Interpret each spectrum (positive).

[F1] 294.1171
72.0810 133 C4H10N+
84.0808 137 C5H10N+
126.0549 302 C6H8NO2+
138.0549 999 C7H8NO2+
144.0655 223 C6H10NO3+
168.0655 231 C8H10NO3+
186.0760 186 C8H12NO4+
206.1175 182
230.1386 124
248.1491 179
-> Tentatively N-Acetylmuramic Acid, CC(=O)NC1C(O)OC(CO)C(O)C1OC(C)C(=O)O (C11H19NO8, [M+H]+). Estimated probability 0.61. RT 0.4 min.
Possible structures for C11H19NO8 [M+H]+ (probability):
  N-Acetylmuramic Acid, CC(=O)NC1C(O)OC(CO)C(O)C1OC(C)C(=O)O, p=68%
  not listed, p=32%

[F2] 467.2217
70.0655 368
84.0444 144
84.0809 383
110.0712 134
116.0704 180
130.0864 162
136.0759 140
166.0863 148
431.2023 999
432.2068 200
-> Precursor loses 2 H2O to 431.2023. By mass alone: 116.0704 C5H10NO2+, 84.0809 C5H10N+, 84.0444 C4H6NO+, 70.0655 C4H8N+. Commonly read as 84.0809 (lysine or pipecolate immonium), 70.0655 (proline immonium), though other structures fit. No formula scored well. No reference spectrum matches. RT 0.5 min.

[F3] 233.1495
70.0654 256 C4H8N+
72.0811 210 C4H10N+
84.0809 300 C5H10N+
86.0965 999 C5H12N+
116.0706 418 C5H10NO2+
128.0706 267 C6H10NO2+
144.0292 557
162.1025 223
186.0761 208
188.1281 728 C9H18NO3+
-> C10H21N2O4+; most likely C10H20N2O4 as [M+H]+. No structure assigned. Estimated probability 0.76. RT 0.4 min.

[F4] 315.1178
70.0655 979 C4H8N+
84.0809 999 C5H10N+
116.0706 713 C5H10NO2+
122.0712 465
210.0760 544 C10H12NO4+
212.0912 501 C10H14NO4+
238.0710 794 C11H12NO5+
255.0973 586 C11H15N2O5+
262.0713 406
280.0808 865
-> Best ion formula, uncertain: C11H20N2NaO7+. This ion alone may not settle the call. Estimated probability 0.54. RT 0.4 min.

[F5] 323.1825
58.0656 83 C3H8N+
60.0561 999
84.0809 90 C5H10N+
127.0865 404 C6H11N2O+
176.0707 30
219.0766 34
238.1550 62 C12H20N3O2+
264.1339 231 C13H18N3O3+
265.1370 36
305.1119 61
-> Best ion formula, uncertain: C14H23N6O3+. Estimated probability 0.58. RT 0.4 min.

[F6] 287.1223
70.0655 671 C4H8N+
84.0809 593 C5H10N+
116.0706 577 C5H10NO2+
129.1022 481 C6H13N2O+
166.0499 905 C8H8NO3+
182.0811 450 C9H12NO3+
210.0760 944 C10H12NO4+
227.1028 469 C10H15N2O4+
241.1181 496 C11H17N2O4+
252.0862 999 C12H14NO5+
-> Best ion formula, uncertain: C12H19N2O6+. Estimated probability 0.54. RT 0.4 min.

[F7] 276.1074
70.0654 597 C4H8N+
84.0445 122 C4H6NO+
84.0809 158 C5H10N+
112.0757 817 C6H10NO+
126.0549 292 C6H8NO2+
138.0549 999 C7H8NO2+
144.0655 220 C6H10NO3+
168.0656 172 C8H10NO3+
176.0818 129
197.0918 131
-> [M+H-H2O]+ of C11H19NO8; a weak lead is N-Acetylmuramic Acid, CC(=O)NC1C(O)OC(CO)C(O)C1OC(C)C(=O)O or something close to it. Estimated probability 0.63. RT 0.4 min.
Possible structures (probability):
  N-Acetylmuramic Acid, CC(=O)NC1C(O)OC(CO)C(O)C1OC(C)C(=O)O as [M+H-H2O]+, p=50%
  CC(O)=NC1C2OCC(O2)C(O)C1OC(C)C(=O)O as [M+H]+, p=20%
  C=CC(=O)N(C(C)=O)C1C(O)OC(CO)C(O)C1O as [M+H]+, p=10%
  not listed, p=20%

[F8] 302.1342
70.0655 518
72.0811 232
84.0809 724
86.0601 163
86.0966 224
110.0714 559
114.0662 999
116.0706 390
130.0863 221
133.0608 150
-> Formula candidates: C12H20N3O6+ 0.85. The first would be C12H19N3O6 as [M+H]+. Assuming C12H20N3O6+: main product ions: 133.0608 C4H9N2O3+, 130.0863 C6H12NO2+, 116.0706 C5H10NO2+, 114.0662 C4H8N3O+, 110.0714 C5H8N3+, 86.0966 C5H12N+, 86.0601 C4H8NO+, 84.0809 C5H10N+, 72.0811 C4H10N+, 70.0655 C4H8N+. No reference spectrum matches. RT 0.4 min.

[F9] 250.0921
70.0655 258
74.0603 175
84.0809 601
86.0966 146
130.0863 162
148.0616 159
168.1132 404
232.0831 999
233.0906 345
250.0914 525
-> Precursor loses C6H8O6 to 74.0603. By mass alone: 86.0966 C5H12N+, 84.0809 C5H10N+, 74.0603 C3H8NO+, 70.0655 C4H8N+. Commonly read as 84.0809 (lysine or pipecolate immonium), 70.0655 (proline immonium), though other structures fit. No formula scored well. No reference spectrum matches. RT 0.4 min.

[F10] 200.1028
70.0654 340 C4H8N+
84.0809 283 C5H10N+
114.0661 185 C4H8N3O+
125.0708 122 C6H9N2O+
130.0864 122 C6H12NO2+
154.0974 408 C7H12N3O+
173.1283 169
182.0448 205
182.0927 625 C8H12N3O2+
200.1028 999 C8H14N3O3+ precursor
-> C8H14N3O3+; most likely C8H13N3O3 as [M+H]+. No structure assigned. This scan alone may not settle the call. Estimated probability 0.72. RT 0.4 min.

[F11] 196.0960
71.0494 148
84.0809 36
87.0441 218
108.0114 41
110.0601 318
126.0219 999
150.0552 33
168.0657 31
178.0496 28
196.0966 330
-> C10H14NO3+; most likely C10H13NO3 as [M+H]+. No structure assigned. RT 0.5 min.

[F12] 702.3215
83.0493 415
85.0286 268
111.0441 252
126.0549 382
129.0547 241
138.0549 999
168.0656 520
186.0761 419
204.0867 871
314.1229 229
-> By mass alone: 85.0286 C4H5O2+. No formula scored well. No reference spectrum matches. RT 0.4 min.

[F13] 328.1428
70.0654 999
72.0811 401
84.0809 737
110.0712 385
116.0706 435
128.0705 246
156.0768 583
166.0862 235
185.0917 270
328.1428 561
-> By mass alone: 116.0706 C5H10NO2+, 84.0809 C5H10N+, 72.0811 C4H10N+, 70.0654 C4H8N+. Commonly read as 84.0809 (lysine or pipecolate immonium), 70.0654 (proline immonium), though other structures fit. No formula scored well. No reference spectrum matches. RT 0.5 min.

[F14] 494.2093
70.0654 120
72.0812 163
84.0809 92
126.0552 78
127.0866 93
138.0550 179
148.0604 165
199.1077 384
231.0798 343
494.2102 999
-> By mass alone: 126.0552 C6H8NO2+, 84.0809 C5H10N+, 72.0812 C4H10N+, 70.0654 C4H8N+. Commonly read as 84.0809 (lysine or pipecolate immonium), 70.0654 (proline immonium), though other structures fit. Formula candidates: C27H32N3O4S+ 0.12. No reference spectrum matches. RT 0.4 min.

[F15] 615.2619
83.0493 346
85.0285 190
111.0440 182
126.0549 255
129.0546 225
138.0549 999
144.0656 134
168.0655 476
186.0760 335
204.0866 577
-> By mass alone: 144.0656 C6H10NO3+, 85.0285 C4H5O2+. No formula scored well. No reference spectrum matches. RT 0.4 min.

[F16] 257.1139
70.0655 999 C4H8N+
72.0811 532 C4H10N+
84.0810 469 C5H10N+
86.0965 302 C5H12N+
112.0756 501 C6H10NO+
114.0663 415
180.0655 652 C9H10NO3+
194.0807 314 C10H12NO3+
197.0923 435 C9H13N2O3+
222.0763 634 C11H12NO4+
-> Best ion formula, uncertain: C11H17N2O5+. Estimated probability 0.67. RT 0.5 min.
Possible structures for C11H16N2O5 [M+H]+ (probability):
  NC(=O)CCC(NCc1ccc(CO)o1)C(=O)O, p=10%
  not listed, p=90%

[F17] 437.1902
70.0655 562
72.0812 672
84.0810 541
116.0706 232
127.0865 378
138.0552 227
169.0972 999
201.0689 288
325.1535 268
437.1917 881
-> By mass alone: 116.0706 C5H10NO2+, 84.0810 C5H10N+, 72.0812 C4H10N+, 70.0655 C4H8N+. Commonly read as 84.0810 (lysine or pipecolate immonium), 70.0655 (proline immonium), though other structures fit. Formula candidates: C21H29N2O8+ 0.13. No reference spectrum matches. RT 0.5 min.

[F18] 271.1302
70.0655 870 C4H8N+
84.0809 937 C5H10N+
98.0237 404 C4H4NO2+
116.0707 429 C5H10NO2+
127.0866 335 C6H11N2O+
137.0458 321
138.0187 504 C6H4NO3+
194.0447 362 C9H8NO4+
236.0556 312
271.1304 999 C12H19N2O5+ precursor
-> Best ion formula, uncertain: C12H19N2O5+. This ion alone may not settle the call. Estimated probability 0.68. RT 0.4 min.

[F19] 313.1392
70.0655 753 C4H8N+
72.0811 169 C4H10N+
84.0809 510 C5H10N+
87.0442 190 C4H7O2+
116.0706 999 C5H10NO2+
199.1202 278
217.1303 165
227.1028 987 C10H15N2O4+
296.1215 192
313.1392 972 C14H21N2O6+ precursor
-> Best ion formula, uncertain: C14H21N2O6+. This spectrum alone may not be enough to confirm it. Estimated probability 0.60. RT 0.5 min.

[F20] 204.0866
84.0445 283 C4H6NO+
84.0809 385 C5H10N+
86.0965 430 C5H12N+
114.0372 528
126.0550 297 C6H8NO2+
130.0498 414 C5H8NO3+
140.0705 353 C7H10NO2+
144.0656 345 C6H10NO3+
158.1177 682
160.0427 999
-> C8H14NO5+; most likely C8H13NO5 as [M+H]+. No structure assigned. Estimated probability 0.89. RT 0.5 min.

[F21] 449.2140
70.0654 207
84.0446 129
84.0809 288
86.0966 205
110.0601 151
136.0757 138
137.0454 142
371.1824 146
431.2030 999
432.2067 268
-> Precursor loses H2O to 431.2030. By mass alone: 86.0966 C5H12N+, 84.0809 C5H10N+, 84.0446 C4H6NO+, 70.0654 C4H8N+. Commonly read as 86.0966 (leucine or isoleucine immonium), 84.0809 (lysine or pipecolate immonium), 70.0654 (proline immonium), though other structures fit. Formula candidates: C19H33N2O10+ 0.39. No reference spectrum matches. RT 0.4 min.

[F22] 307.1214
70.0654 34
84.0809 78 C5H10N+
86.0965 30
122.0713 445 C6H8N3+
130.0863 26
144.0478 389 C6H10NOS+
145.0517 22
164.0820 999 C8H10N3O+
165.0859 97
307.1248 115 C14H19N4O2S+ precursor
-> C14H19N4O2S+; most likely C14H19N4O2S as [M]+. No structure assigned. Estimated probability 0.88. RT 0.4 min.
Possible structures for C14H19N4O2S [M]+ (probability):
  CC(=O)Nc1nc(C)ncc1C[n+]1csc(CCO)c1C (in silico), p=16%
  CC(=O)OCCc1sc[n+](Cc2cnc(C)nc2N)c1C, p=8%
  CC(=O)Nc1ccc(C[n+]2csc(CCO)c2C)c(N)n1, p=5%
  not listed, p=71%

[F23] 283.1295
70.0654 999 C4H8N+
72.0810 335 C4H10N+
74.0603 252 C3H8NO+
84.0809 507 C5H10N+
87.0442 188 C4H7O2+
116.0707 229 C5H10NO2+
152.0567 324
256.1657 533
265.1266 217
283.1306 761 C13H19N2O5+ precursor
-> [M+H]+ of C13H18N2O5; a weak lead is Thr-Tyr, CC(O)C(N)C(=O)NC(Cc1ccc(O)cc1)C(=O)O or something close to it. This scan alone may not settle the call. Estimated probability 0.53. RT 0.5 min.
Possible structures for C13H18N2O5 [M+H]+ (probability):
  Thr-Tyr, CC(O)C(N)C(=O)NC(Cc1ccc(O)cc1)C(=O)O, p=53%
  not listed, p=47%

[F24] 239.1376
58.0662 691
72.0811 198 C4H10N+
84.0809 185 C5H10N+
102.0913 999 C5H12NO+
136.0757 231 C8H10NO+
140.0342 295 C6H6NO3+
150.0551 187 C8H8NO2+
194.0811 167 C10H12NO3+
222.0717 131
239.1344 447
-> Best ion formula, uncertain: C12H19N2O3+. This scan alone may not settle the call. Estimated probability 0.85. RT 0.5 min.

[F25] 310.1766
70.0655 633 C4H8N+
72.0811 186 C4H10N+
84.0809 437 C5H10N+
122.0712 203 C6H8N3+
164.0819 180 C8H10N3O+
166.0610 288 C7H8N3O2+
213.1234 381 C10H17N2O3+
246.0758 233
263.1024 999
310.1761 305 C15H24N3O4+ precursor
-> C15H24N3O4+; most likely C15H23N3O4 as [M+H]+. No structure assigned. This scan alone may not settle the call. Estimated probability 0.90. RT 0.5 min.
Possible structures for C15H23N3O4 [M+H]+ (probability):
  Pro-Pro-Pro, O=C(O)C1CCCN1C(=O)C1CCCN1C(=O)C1CCCN1, p=49%
  not listed, p=51%

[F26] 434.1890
70.0655 78 C4H8N+
72.0811 183 C4H10N+
127.0866 149 C6H11N2O+
169.0972 386 C8H13N2O2+
201.0691 237
306.1294 56 C12H24N3O2S2+
323.1567 116 C12H27N4O2S2+
392.1790 47 C15H30N5O3S2+
416.1784 70 C17H30N5O3S2+
434.1891 999 C17H32N5O4S2+ precursor
-> C17H32N5O4S2+; most likely C17H31N5O4S2 as [M+H]+. No structure assigned. Likely class: Carboxylic acids and derivatives. Estimated probability 0.87. RT 0.5 min.

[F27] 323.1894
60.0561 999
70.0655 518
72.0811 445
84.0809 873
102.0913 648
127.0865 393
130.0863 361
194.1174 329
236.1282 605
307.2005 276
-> By mass alone: 84.0809 C5H10N+, 72.0811 C4H10N+, 70.0655 C4H8N+. Commonly read as 84.0809 (lysine or pipecolate immonium), 70.0655 (proline immonium), though other structures fit. No formula scored well. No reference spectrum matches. RT 0.5 min.

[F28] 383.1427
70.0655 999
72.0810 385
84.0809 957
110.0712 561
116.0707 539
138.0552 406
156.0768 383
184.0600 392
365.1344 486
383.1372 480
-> By mass alone: 138.0552 C7H8NO2+, 116.0707 C5H10NO2+, 84.0809 C5H10N+, 72.0810 C4H10N+, 70.0655 C4H8N+. Commonly read as 84.0809 (lysine or pipecolate immonium), 70.0655 (proline immonium), though other structures fit. No formula scored well. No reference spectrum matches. RT 0.5 min.

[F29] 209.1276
70.0654 177 C4H8N+
84.0809 266 C5H10N+
87.0441 516 C4H7O2+
109.0760 206 C6H9N2+
121.0648 694 C8H9O+
123.0917 362 C7H11N2+
137.0457 210
164.0705 317 C9H10NO2+
182.0809 193
209.1279 999 C11H17N2O2+ precursor
-> Best ion formula, uncertain: C11H17N2O2+. Estimated probability 0.50. RT 0.4 min.

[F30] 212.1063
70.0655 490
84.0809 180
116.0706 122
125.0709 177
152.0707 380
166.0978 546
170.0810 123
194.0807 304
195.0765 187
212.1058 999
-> By mass alone: 84.0809 C5H10N+, 70.0655 C4H8N+. Commonly read as 84.0809 (lysine or pipecolate immonium), 70.0655 (proline immonium), though other structures fit. No formula scored well. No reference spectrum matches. RT 0.4 min.

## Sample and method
Sample origin: Mus musculus
MS platform: Q Exactive
Preparation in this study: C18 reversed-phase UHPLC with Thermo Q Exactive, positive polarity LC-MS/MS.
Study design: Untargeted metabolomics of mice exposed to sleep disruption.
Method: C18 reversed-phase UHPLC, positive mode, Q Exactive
Treatment: sleep disruption (group not specified)
Strain: C57BL/6N
Study: ONR MouseStudy
Accession: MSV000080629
